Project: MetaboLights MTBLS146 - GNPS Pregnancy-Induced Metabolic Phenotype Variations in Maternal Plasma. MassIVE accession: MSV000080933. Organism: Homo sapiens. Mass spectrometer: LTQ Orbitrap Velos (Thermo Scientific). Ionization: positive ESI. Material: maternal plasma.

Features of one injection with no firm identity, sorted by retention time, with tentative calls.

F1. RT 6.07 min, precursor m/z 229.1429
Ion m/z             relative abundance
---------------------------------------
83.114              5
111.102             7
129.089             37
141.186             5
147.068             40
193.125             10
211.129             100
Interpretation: Ion formula probably C12H21O4+. A better scan would help confirm this.

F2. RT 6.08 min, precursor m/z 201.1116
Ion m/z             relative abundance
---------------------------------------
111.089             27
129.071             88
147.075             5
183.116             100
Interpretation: Ion formula probably C10H17O4+. A better scan would help confirm this. Some main peaks are unassigned, so the spectrum may be mixed.

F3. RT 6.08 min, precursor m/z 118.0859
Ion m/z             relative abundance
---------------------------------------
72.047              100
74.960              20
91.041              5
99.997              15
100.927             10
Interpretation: Ion formula probably C5H12NO2+. Some main peaks are unassigned, so the spectrum may be mixed.

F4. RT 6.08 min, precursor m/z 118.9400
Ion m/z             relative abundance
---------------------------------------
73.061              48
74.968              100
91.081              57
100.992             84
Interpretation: Likely inorganic or metal-containing ion. A better scan would help confirm this. Confidence 0.78.

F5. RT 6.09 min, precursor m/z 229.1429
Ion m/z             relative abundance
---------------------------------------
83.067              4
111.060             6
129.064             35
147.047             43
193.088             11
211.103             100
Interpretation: Ion formula probably C12H21O4+. A better scan would help confirm this. Some main peaks are unassigned, so the spectrum may be mixed.

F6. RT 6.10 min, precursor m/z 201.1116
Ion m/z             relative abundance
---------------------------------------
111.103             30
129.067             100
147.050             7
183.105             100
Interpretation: Ion formula probably C10H17O4+. A better scan would help confirm this. Some main peaks are unassigned, so the spectrum may be mixed.

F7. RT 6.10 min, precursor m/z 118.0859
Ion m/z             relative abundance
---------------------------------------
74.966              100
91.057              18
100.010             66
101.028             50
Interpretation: Ion formula probably C5H12NO2+. Some main peaks are unassigned, so the spectrum may be mixed.

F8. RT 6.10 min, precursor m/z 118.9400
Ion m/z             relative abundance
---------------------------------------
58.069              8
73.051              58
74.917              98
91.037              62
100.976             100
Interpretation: Likely inorganic or metal-containing ion. A better scan would help confirm this. Confidence 0.78.

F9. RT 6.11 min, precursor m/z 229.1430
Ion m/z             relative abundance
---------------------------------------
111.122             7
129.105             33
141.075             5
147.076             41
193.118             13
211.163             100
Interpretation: Ion formula probably C12H21O4+. A better scan would help confirm this. Some main peaks are unassigned, so the spectrum may be mixed.

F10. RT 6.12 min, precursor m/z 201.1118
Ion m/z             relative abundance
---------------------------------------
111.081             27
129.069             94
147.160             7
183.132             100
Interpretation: Ion formula probably C10H17O4+. A better scan would help confirm this. Confidence 0.75.

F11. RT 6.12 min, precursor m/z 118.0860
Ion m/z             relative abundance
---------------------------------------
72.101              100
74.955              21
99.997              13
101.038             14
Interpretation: Ion formula probably C5H12NO2+. Some main peaks are unassigned, so the spectrum may be mixed.

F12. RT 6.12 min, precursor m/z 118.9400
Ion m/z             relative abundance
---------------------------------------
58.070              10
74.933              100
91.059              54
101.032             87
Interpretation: Likely inorganic or metal-containing ion. A better scan would help confirm this. Confidence 0.78.

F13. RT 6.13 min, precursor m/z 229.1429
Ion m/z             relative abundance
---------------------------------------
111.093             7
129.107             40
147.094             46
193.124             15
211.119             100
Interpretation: Ion formula probably C12H21O4+. A better scan would help confirm this. Some main peaks are unassigned, so the spectrum may be mixed.

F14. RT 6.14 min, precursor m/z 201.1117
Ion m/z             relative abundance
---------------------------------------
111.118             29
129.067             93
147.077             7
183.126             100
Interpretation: Ion formula probably C10H17O4+. A better scan would help confirm this. Some main peaks are unassigned, so the spectrum may be mixed.

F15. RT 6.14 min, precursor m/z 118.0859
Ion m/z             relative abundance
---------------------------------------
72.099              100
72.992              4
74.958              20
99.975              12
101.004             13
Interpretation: Ion formula probably C5H12NO2+. Some main peaks are unassigned, so the spectrum may be mixed.

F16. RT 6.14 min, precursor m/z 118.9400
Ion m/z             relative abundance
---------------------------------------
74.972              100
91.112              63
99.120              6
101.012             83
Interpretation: Likely inorganic or metal-containing ion. A better scan would help confirm this. Confidence 0.78.

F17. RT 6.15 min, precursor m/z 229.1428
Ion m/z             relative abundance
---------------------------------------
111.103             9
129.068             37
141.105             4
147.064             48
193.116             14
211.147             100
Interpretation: Ion formula probably C12H21O4+. A better scan would help confirm this. Some main peaks are unassigned, so the spectrum may be mixed.

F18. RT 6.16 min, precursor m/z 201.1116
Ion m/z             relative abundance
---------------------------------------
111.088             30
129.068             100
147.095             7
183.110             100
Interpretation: Ion formula probably C10H17O4+. A better scan would help confirm this. Some main peaks are unassigned, so the spectrum may be mixed.

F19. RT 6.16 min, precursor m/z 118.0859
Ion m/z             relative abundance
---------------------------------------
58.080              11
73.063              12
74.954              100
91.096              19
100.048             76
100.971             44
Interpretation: The ion is C5H12NO2+. A better scan would help confirm this. Some main peaks are unassigned, so the spectrum may be mixed.

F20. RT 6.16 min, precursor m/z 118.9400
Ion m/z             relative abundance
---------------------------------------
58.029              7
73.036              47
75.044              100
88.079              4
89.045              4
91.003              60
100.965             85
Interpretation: Likely inorganic or metal-containing ion. A better scan would help confirm this. Confidence 0.78.

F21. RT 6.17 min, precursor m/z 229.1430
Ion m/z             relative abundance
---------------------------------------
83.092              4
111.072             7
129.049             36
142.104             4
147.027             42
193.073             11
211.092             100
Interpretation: Ion formula probably C12H21O4+. A better scan would help confirm this. Some main peaks are unassigned, so the spectrum may be mixed.

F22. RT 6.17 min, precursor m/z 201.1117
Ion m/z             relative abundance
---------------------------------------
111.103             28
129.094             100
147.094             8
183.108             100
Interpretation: Ion formula probably C10H17O4+. A better scan would help confirm this. Some main peaks are unassigned, so the spectrum may be mixed.
